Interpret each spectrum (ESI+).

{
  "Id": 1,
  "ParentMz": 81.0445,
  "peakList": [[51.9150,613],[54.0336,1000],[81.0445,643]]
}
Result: C4H5N2+; most likely C4H4N2 as [M+H]+. No structure assigned. A better scan would help confirm this. Estimated probability 0.81. RT = 4.9 min Energy setting: 50.
Annotated peaks: 81.0445 precursor | 54.0336 C3H4N+
Structure candidates for C4H4N2 [M+H]+, most likely first: Succinonitrile, N#CCCC#N: 27% | Pyrazine, c1cnccn1: 8% | 2-methyl-4,5-didehydro-1H-imidazole, Cc1nc#c[nH]1: 4% | not listed: 61%

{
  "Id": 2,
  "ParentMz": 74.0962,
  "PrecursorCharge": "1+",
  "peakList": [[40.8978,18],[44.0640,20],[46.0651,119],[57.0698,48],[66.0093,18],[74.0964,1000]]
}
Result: Ion formula C4H12N+; adduct and structure open. Estimated probability 1.00. RT = 4.9 min Energy setting: 50.
Annotated peaks: 74.0964 precursor | 57.0698 C4H9+ | 46.0651 C2H8N+

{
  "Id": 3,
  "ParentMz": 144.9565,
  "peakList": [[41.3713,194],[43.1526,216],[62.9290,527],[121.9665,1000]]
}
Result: Likely inorganic or metal-containing ion. A better scan would help confirm this. Estimated probability 0.78. The spectrum may be mixed. RT = 5.0 min Energy setting: 50.

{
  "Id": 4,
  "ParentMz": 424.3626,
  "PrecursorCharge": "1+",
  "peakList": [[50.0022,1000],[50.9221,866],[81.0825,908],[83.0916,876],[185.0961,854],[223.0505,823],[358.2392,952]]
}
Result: Tentative composition C22H50NO6+. A better scan would help confirm this. Much of the strong signal is not assigned to this ion. RT = 5.0 min Energy setting: 50.

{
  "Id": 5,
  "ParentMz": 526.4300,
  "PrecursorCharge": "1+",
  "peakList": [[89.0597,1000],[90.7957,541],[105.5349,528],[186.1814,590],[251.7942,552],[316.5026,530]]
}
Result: Tentative composition C27H60NO8+. A better scan would help confirm this. Much of the strong signal is not assigned to this ion. RT = 5.0 min Energy setting: 50.

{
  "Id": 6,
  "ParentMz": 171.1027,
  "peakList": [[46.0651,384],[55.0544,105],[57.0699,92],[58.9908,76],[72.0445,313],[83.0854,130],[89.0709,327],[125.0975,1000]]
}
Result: Losses from the precursor: CH2O2 to 125.0975. No formula scored well. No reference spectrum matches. The spectrum may be mixed. RT = 5.0 min Energy setting: 50.

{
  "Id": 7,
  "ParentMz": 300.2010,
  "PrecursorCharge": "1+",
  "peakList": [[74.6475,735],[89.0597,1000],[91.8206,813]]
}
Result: Tentative composition C12H30NO7+. This ion alone may not settle the call. Much of the strong signal is not assigned to this ion. RT = 5.0 min Energy setting: 50.

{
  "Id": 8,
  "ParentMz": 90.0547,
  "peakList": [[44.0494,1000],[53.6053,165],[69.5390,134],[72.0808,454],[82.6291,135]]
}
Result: Tentatively Alanine, CC(N)C(=O)O (C3H7NO2, [M+H]+). Estimated probability 0.51. The spectrum may be mixed. RT = 5.0 min Energy setting: 50.
Annotated peaks: 44.0494 C2H6N+
Structure candidates for C3H7NO2 [M+H]+, most likely first: Alanine, CC(N)C(=O)O: 51% | Sarcosine, CNCC(=O)O: 13% | not listed: 36%

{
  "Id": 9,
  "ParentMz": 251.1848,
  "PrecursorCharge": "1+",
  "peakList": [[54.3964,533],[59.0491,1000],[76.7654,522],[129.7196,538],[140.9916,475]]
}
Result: Tentative composition C12H27O5+. A better scan would help confirm this. Much of the strong signal is not assigned to this ion. RT = 5.0 min Energy setting: 50.

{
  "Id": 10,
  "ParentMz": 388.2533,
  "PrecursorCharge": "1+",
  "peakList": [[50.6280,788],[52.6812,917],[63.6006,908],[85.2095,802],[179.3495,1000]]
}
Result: Tentative composition C16H38NO9+. A better scan would help confirm this. Much of the strong signal is not assigned to this ion. RT = 5.0 min Energy setting: 50.

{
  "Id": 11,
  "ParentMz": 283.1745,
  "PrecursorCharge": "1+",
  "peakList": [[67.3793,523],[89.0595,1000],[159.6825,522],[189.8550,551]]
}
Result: Tentative composition C12H27O7+. A better scan would help confirm this. Much of the strong signal is not assigned to this ion. RT = 5.0 min Energy setting: 50.

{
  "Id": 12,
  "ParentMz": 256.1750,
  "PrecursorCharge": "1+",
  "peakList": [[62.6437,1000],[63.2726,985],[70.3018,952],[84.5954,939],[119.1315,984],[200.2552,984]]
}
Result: Tentative composition C10H26NO6+. A better scan would help confirm this. Much of the strong signal is not assigned to this ion. RT = 5.0 min Energy setting: 50.

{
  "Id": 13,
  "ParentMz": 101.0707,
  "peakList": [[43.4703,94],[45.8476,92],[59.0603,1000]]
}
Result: Ion formula C4H9N2O+; adduct and structure open. A better scan would help confirm this. Estimated probability 0.95. RT = 5.0 min Energy setting: 50.
Annotated peaks: 59.0603 C2H7N2+

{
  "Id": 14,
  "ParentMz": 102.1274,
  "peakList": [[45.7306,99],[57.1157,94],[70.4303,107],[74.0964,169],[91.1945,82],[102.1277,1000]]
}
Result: Ion formula C6H16N+; adduct and structure open. A better scan would help confirm this. RT = 5.0 min Energy setting: 50.

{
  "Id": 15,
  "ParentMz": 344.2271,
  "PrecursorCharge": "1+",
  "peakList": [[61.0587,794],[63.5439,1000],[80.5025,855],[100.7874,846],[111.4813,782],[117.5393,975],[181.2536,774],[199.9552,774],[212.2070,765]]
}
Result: Tentative composition C14H34NO8+. A better scan would help confirm this. Much of the strong signal is not assigned to this ion. RT = 5.0 min Energy setting: 50.

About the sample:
Instrument: Thermo Orbitrap Exploris 240
This injection: run type: blank
Title: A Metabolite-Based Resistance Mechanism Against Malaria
